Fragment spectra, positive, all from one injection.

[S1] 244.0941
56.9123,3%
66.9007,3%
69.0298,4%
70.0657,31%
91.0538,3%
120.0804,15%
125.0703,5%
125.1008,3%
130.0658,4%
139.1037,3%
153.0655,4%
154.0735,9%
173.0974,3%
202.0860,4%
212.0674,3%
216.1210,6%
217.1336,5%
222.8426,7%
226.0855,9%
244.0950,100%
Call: Precursor loses CH4O to 212.0674. By mass alone: 120.0804 C8H10N+. Possible markers: 120.0804 (phenylalanine immonium). Eluted at 1.9 min.

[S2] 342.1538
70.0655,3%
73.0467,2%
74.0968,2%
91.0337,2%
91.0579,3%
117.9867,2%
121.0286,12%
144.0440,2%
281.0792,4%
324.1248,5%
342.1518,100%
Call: By mass alone: 74.0968 C4H12N+, 70.0655 C4H8N+. Possible markers: 70.0655 (proline immonium). Eluted at 2.1 min.

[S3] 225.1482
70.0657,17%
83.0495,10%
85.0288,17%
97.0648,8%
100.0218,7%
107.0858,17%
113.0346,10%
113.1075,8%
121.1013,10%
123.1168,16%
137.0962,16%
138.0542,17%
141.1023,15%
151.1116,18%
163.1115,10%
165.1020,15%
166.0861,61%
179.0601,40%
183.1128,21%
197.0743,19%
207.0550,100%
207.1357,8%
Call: By mass alone: 165.1020 C9H13N2O+, 163.1115 C11H15O+, 151.1116 C10H15O+, 137.0962 C9H13O+, 123.1168 C9H15+, 121.1013 C9H13+, 107.0858 C8H11+, 97.0648 C6H9O+, 85.0288 C4H5O2+, 83.0495 C5H7O+. Eluted at 1.9 min.

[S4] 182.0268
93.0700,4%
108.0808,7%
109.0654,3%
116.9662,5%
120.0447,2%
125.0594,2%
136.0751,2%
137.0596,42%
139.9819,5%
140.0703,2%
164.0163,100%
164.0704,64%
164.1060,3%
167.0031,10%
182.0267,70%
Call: Ion formula probably C8H8NO2S+. The call may need more than this one scan. Eluted at 1.9 min.

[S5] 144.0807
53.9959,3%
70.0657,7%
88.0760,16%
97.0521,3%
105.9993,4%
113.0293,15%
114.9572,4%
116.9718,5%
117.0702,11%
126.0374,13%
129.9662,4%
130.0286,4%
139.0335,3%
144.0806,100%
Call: Ion formula C10H10N+; adduct and structure open. Eluted at 2.0 min.

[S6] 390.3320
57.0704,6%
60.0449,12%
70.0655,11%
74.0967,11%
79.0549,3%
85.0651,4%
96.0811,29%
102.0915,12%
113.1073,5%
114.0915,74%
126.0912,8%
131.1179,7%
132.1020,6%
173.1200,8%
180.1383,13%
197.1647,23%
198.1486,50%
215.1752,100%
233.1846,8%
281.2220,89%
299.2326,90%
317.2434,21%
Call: By mass alone: 132.1020 C6H14NO2+, 131.1179 C6H15N2O+, 126.0912 C7H12NO+, 114.0915 C6H12NO+, 113.1073 C6H13N2+, 102.0915 C5H12NO+, 96.0811 C6H10N+, 74.0967 C4H12N+, 70.0655 C4H8N+. Candidate ion formulas, none certain: C20H44N3O4+ 0.18. Eluted at 2.1 min.

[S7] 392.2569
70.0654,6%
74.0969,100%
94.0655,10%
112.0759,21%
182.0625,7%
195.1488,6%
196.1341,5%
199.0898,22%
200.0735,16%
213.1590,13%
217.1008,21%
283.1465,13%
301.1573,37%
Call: By mass alone: 112.0759 C6H10NO+, 94.0655 C6H8N+, 74.0969 C4H12N+, 70.0654 C4H8N+. Eluted at 2.1 min.

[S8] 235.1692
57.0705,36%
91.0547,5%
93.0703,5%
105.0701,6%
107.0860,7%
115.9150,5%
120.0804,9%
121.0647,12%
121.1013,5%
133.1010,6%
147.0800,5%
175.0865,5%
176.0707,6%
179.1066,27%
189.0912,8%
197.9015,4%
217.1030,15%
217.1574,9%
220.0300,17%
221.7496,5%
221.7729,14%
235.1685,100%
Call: Precursor loses C4H8 to 179.1066. By mass alone: 133.1010 C10H13+, 121.1013 C9H13+, 121.0647 C8H9O+, 107.0860 C8H11+, 105.0701 C8H9+, 93.0703 C7H9+, 91.0547 C7H7+. Eluted at 2.0 min.

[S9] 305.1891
57.0705,13% C4H9+
61.0112,3%
81.0703,21% C6H9+
85.0650,9% C5H9O+
90.0376,3%
98.0967,100% C6H12N+
99.0808,3%
106.0324,6% C3H8NOS+
116.1072,36% C6H14NO+
118.0323,8% C4H8NOS+
182.1537,9% C11H20NO+
186.0945,56% C9H16NOS+
200.1651,3%
203.1212,41% C9H19N2OS+
204.1052,14% C9H18NO2S+
221.1316,34% C9H21N2O2S+
223.1399,3%
250.1096,3%
287.1408,3%
287.1783,81% C14H27N2O2S+
287.2155,4%
305.1877,3% precursor
Call: C14H29N2O3S+; most likely C14H28N2O3S as [M+H]+. No structure assigned. Estimated probability 0.87. Eluted at 2.1 min.

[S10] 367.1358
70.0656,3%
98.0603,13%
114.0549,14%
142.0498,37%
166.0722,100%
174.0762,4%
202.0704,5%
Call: Candidate ion formulas, none certain: C14H19N6O6+ 0.69. If right, neutral C14H18N6O6, [M+H]+. If C14H19N6O6+: main product ions: 202.0704 C8H12NO5+, 174.0762 C7H12NO4+, 166.0722 C6H8N5O+, 142.0498 C6H8NO3+, 114.0549 C5H8NO2+, 98.0603 C5H8NO+. Eluted at 1.9 min.

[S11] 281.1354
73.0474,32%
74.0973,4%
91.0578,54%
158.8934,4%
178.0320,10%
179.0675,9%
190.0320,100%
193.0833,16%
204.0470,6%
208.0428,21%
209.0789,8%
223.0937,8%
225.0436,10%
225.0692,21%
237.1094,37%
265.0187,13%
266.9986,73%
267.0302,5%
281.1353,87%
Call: Likely siloxane background ion. This scan alone may not settle the call. Estimated probability 0.93. Eluted at 1.9 min.

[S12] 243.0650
70.0657,9%
121.0286,5% C7H5O2+
146.0602,2%
149.0231,100% C8H5O3+
152.0579,4%
167.0325,2%
169.0493,3%
187.1228,4%
197.1281,5%
215.0701,35% C13H11O3+
215.1177,11%
221.0447,2%
243.0631,6% precursor
Call: C14H11O4+; most likely C14H10O4 as [M+H]+. No structure assigned. Estimated probability 0.84. Eluted at 2.2 min.
Structure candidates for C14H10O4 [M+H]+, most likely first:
  6-hydroxy-3-(4-hydroxyphenyl)-3H-1-benzofuran-2-one, O=C1Oc2cc(O)ccc2C1c1ccc(O)cc1: 22%
  something else: 78%

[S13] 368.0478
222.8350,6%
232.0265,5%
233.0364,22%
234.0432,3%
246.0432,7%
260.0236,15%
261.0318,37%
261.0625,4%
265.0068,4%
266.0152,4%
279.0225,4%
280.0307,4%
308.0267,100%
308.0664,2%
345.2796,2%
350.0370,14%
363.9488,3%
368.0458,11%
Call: Precursor loses H2O to 350.0370, C2H4O2 to 308.0267. Eluted at 2.0 min.

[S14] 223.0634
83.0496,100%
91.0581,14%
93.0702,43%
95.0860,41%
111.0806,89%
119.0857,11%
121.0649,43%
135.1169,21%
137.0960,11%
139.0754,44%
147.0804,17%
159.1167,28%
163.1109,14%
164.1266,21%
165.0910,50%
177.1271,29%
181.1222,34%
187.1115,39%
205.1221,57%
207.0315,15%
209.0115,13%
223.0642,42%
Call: By mass alone: 121.0649 C8H9O+, 119.0857 C9H11+, 111.0806 C7H11O+, 95.0860 C7H11+, 93.0702 C7H9+, 83.0496 C5H7O+. Eluted at 1.9 min.

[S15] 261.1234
70.0657,98% C4H8N+
98.0605,12% C5H8NO+
107.0493,8% C7H7O+
119.0494,11% C8H7O+
120.0809,18% C8H10N+
136.0756,100% C8H10NO+
154.0321,8%
154.0735,9%
173.0708,4%
174.0547,4%
184.0393,4%
187.1231,7% C12H15N2+
197.1284,4%
201.0656,49% C11H9N2O2+
201.1006,4%
215.1179,9% C13H15N2O+
219.0760,6% C11H11N2O3+
221.2106,5%
233.1277,9% C13H17N2O2+
243.0771,4%
243.1125,11% C14H15N2O2+
261.1233,77% precursor
Call: Tentatively cyclo(tyrosyl-prolyl), O=C1NC(Cc2ccc(O)cc2)C(=O)N2CCCC12 or a related isomer (C14H16N2O3, [M+H]+). Estimated probability 0.64. Eluted at 2.0 min.
Structure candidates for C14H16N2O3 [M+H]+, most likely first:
  cyclo(tyrosyl-prolyl), O=C1NC(Cc2ccc(O)cc2)C(=O)N2CCCC12: 64%
  something else: 36%

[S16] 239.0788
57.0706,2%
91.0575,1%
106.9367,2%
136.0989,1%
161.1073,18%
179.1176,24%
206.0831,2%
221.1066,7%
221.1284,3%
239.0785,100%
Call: Ion formula C12H12N2NaO2+; adduct and structure open. This ion alone may not settle the call. Eluted at 2.1 min.

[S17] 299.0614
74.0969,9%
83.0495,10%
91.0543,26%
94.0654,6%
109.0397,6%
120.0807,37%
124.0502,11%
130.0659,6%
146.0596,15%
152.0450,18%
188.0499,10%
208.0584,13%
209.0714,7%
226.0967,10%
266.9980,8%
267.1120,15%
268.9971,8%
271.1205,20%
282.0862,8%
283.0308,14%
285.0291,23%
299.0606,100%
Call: By mass alone: 124.0502 C5H6N3O+, 109.0397 C5H5N2O+, 94.0654 C6H8N+, 91.0543 C7H7+, 83.0495 C5H7O+, 74.0969 C4H12N+. Possible markers: 91.0543 (benzyl or tropylium). Eluted at 1.8 min.

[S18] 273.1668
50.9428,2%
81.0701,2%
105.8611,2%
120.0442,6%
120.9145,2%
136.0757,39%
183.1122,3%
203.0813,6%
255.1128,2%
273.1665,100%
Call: By mass alone: 136.0757 C8H10NO+, 120.0442 C7H6NO+. Possible markers: 136.0757 (tyrosine immonium). Eluted at 2.0 min.

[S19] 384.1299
70.0657,100% C4H8N+
120.0445,25% C7H6NO+
125.0708,11% C6H9N2O+
139.0863,10% C7H11N2O+
146.0234,11%
176.0819,30% C9H10N3O+
183.0548,13% C11H7N2O+
198.0654,19% C11H8N3O+
199.0504,19% C11H7N2O2+
214.0611,67% C11H8N3O2+
219.0874,22% C10H11N4O2+
226.0609,64% C12H8N3O2+
232.0717,28% C11H10N3O3+
247.0823,40% C11H11N4O3+
252.0398,27%
270.0491,18%
295.1178,11%
305.1027,21% C17H13N4O2+
323.1133,64% C17H15N4O3+
324.0988,17% C17H14N3O4+
367.1034,18% C18H15N4O5+
384.1276,30% precursor
Call: Ion formula probably C18H18N5O5+. Estimated probability 0.61. Eluted at 2.1 min.

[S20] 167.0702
69.0703,1%
79.0546,1%
83.0605,1%
93.0703,3% C7H9+
97.0761,1%
107.0493,1%
107.0855,1%
110.0364,8% C6H6O2+•
111.0440,2% C6H7O2+
111.0553,2%
121.1009,3%
123.0803,1% C8H11O+
124.0632,2%
125.0596,35% C7H9O2+
125.0708,30%
138.0785,1%
139.0862,1%
139.1228,1%
149.0442,1%
149.0958,3%
150.0548,2%
167.0700,100% precursor
Call: Tentatively Acetovanillone, COc1cc(C(C)=O)ccc1O or a related isomer (C9H10O3, [M+H]+). Estimated probability 0.52. Eluted at 1.9 min.
Structure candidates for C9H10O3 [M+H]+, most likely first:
  Acetovanillone, COc1cc(C(C)=O)ccc1O: 33%
  COc1ccc(C(C)=O)cc1O: 22%
  something else: 45%

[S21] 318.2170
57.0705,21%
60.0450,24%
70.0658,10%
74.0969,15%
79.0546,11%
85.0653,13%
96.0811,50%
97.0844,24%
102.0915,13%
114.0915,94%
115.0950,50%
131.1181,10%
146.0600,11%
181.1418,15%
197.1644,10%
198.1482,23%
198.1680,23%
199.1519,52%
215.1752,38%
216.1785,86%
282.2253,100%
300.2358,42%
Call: By mass alone: 131.1181 C6H15N2O+, 114.0915 C6H12NO+, 102.0915 C5H12NO+, 96.0811 C6H10N+, 85.0653 C5H9O+, 79.0546 C6H7+, 74.0969 C4H12N+. Eluted at 2.1 min.

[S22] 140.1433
55.0548,41% C4H7+
56.0501,11% C3H6N+
57.0704,27% C4H9+
67.0546,12% C5H7+
69.0705,36% C5H9+
70.0657,26% C4H8N+
71.0859,7% C5H11+
72.0812,30% C4H10N+
74.0969,15% C4H12N+
80.9452,12%
81.0704,25% C6H9+
82.0654,11% C5H8N+
84.0445,6%
84.0812,100% C5H10N+
95.0855,13% C7H11+
98.0604,8%
98.0966,28% C6H12N+
112.0216,6%
112.0758,8%
116.9657,36%
125.0229,6%
140.1432,86% precursor
Call: C9H18N+; most likely C9H17N as [M+H]+. No structure assigned. Estimated probability 0.85. Eluted at 2.2 min.

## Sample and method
Organism or sample type: Streptomyces sp.
Instrument: Q Exactive HF
Dataset: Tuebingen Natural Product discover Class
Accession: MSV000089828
